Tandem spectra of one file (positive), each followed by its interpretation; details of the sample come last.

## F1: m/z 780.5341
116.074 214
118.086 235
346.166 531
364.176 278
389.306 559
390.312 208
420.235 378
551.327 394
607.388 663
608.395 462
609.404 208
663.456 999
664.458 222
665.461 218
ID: By mass alone: 118.086 C5H12NO2+. Formula: undetermined. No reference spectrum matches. tR 10.6 min.

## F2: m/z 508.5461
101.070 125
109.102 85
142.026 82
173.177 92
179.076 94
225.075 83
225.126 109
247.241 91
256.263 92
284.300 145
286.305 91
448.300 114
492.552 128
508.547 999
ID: Tentative composition C34H70NO+. A better scan would help confirm this. tR 8.4 min.

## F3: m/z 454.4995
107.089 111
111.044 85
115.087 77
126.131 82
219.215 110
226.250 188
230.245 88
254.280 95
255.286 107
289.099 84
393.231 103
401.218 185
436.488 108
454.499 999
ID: Tentative composition C30H64NO+. A better scan would help confirm this. tR 9.4 min.

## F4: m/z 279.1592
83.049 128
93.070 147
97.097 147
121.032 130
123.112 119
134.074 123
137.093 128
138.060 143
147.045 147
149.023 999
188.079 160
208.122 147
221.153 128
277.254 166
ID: [M+H]+ of C16H22O4; a weak lead is Dibutyl phthalate, CCCCOC(=O)c1ccccc1C(=O)OCCCC or something close to it. Some main peaks are unassigned, so the spectrum may be mixed. tR 9.9 min.

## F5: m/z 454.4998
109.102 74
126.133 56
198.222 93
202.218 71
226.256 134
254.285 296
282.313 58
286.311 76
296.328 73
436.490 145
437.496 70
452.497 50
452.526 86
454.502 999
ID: Mass differences fit H2O to 436.490. Formula: undetermined. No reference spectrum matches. tR 12.7 min.

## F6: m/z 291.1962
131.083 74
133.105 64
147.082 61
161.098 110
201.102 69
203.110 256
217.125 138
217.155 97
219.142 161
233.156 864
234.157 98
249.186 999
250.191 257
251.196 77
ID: The ion is C18H27O3+. A better scan would help confirm this. tR 6.7 min.

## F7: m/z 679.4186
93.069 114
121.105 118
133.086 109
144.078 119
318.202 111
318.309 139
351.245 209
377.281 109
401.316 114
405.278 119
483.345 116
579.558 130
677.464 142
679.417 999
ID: Tentative composition C39H60NaO8+. This ion alone may not settle the call. tR 8.5 min.

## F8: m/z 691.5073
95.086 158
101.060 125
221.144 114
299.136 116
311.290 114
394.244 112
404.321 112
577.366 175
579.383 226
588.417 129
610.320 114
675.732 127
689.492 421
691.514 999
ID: By mass alone: 101.060 C5H9O2+, 95.086 C7H11+. Formula: undetermined. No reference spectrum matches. tR 12.9 min.

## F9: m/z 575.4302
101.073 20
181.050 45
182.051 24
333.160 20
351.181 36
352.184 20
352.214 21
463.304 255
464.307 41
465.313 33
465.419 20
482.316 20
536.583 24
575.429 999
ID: Tentative composition C33H60NaO6+. A better scan would help confirm this. tR 12.2 min.
Annotated peaks: 181.050: C9H9O4+ | 463.304: C25H44NaO6+ | 575.429: C33H60NaO6+ precursor

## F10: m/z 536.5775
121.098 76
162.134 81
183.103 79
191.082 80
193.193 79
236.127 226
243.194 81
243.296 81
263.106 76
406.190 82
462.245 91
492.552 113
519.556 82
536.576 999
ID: Tentative composition C36H74NO+. A better scan would help confirm this. tR 9.6 min.

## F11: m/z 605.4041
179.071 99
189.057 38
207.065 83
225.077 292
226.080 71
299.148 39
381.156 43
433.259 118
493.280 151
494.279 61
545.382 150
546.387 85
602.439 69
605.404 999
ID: Tentative composition C33H58NaO8+. This ion alone may not settle the call. tR 10.4 min.

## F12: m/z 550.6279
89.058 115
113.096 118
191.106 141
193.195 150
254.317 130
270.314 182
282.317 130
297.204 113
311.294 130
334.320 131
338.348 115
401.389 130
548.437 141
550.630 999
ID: Tentative composition C38H80N+. tR 10.7 min.

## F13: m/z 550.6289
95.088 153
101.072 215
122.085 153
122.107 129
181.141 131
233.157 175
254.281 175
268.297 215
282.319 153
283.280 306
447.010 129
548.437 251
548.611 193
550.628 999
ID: Tentative composition C38H80N+. Some main peaks are unassigned, so the spectrum may be mixed. tR 10.9 min.

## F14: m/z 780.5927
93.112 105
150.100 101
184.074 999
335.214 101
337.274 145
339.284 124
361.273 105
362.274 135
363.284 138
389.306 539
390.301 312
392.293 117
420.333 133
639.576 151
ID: Tentative composition C45H83NO7P+. tR 8.7 min.
Annotated peaks: 184.074: C5H15NO4P+ | 337.274: C21H37O3+ | 361.273: C23H37O3+ | 389.306: C25H41O3+ | 390.301: C24H40NO3+

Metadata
Source given for the study: Pseudomonas aeruginosa group
Acquired on: maXis
Material: sputum (uncultured)
Dataset: WinCF pH Experiments
